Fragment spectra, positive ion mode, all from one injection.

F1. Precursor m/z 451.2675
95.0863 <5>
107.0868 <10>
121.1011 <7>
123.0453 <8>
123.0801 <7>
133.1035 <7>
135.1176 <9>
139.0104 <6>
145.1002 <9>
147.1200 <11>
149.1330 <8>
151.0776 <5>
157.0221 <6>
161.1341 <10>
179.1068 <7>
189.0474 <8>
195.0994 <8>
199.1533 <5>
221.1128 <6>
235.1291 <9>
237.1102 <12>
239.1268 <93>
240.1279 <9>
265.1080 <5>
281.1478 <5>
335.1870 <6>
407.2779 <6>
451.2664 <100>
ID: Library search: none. No confident formula. By mass alone: 161.1341 C12H17+, 135.1176 C10H15+, 107.0868 C8H11+, 95.0863 C7H11+. RT 6.0 min.

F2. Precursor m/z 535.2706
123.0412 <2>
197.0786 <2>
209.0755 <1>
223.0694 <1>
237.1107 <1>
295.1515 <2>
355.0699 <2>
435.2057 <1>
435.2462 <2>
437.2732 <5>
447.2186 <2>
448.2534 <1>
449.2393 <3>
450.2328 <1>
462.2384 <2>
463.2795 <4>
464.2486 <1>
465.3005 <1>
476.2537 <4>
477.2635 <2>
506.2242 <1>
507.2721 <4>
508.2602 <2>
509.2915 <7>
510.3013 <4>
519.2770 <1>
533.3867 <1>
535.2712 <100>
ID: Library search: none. No confident formula. Losses from the precursor: HCN to 508.2602. RT 8.4 min.

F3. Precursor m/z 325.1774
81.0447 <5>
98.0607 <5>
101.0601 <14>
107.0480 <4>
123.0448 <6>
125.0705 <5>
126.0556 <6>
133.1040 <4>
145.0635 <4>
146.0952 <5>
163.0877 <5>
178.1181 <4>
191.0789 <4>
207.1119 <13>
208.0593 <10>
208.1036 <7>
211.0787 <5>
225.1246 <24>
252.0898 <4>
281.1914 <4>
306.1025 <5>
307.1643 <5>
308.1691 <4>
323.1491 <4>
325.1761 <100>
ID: Ion formula probably C16H25N2O5+. This scan alone may not settle the call. RT 2.9 min.
Peaks: m/z 325.1761 precursor; m/z 252.0898 C12H14NO5+ (C4H11N lost); m/z 225.1246 C11H17N2O3+; m/z 163.0877 C9H11N2O+; m/z 126.0556 C6H8NO2+; m/z 125.0705 C6H9N2O+; m/z 101.0601 C5H9O2+; m/z 98.0607 C5H8NO+; m/z 81.0447 C4H5N2+

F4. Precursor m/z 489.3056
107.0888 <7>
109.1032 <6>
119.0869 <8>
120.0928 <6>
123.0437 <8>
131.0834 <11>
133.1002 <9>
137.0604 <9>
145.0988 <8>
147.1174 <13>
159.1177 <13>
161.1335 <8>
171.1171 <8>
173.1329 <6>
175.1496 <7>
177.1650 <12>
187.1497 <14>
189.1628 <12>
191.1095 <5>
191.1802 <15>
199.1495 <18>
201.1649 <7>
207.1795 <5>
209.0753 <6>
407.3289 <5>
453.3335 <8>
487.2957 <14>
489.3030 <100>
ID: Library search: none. No confident formula. Losses from the precursor: HCl to 453.3335. By mass alone: 161.1335 C12H17+, 159.1177 C12H15+, 119.0869 C9H11+, 109.1032 C8H13+. RT 5.4 min.

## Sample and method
Sample origin: Ceratotherium simum simum
Mass spectrometer: maXis
Preparation in this study: Fecal extracts from a standard methanol extraction; C18 reversed-phase UHPLC with positive-mode LC-MS/MS on a Bruker maXis Impact.
Study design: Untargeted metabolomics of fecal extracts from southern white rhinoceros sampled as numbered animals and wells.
Extract: methanol
Method: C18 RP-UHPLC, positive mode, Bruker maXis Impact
Material: feces
Study: SD Zoo - TheWilds - Maxis
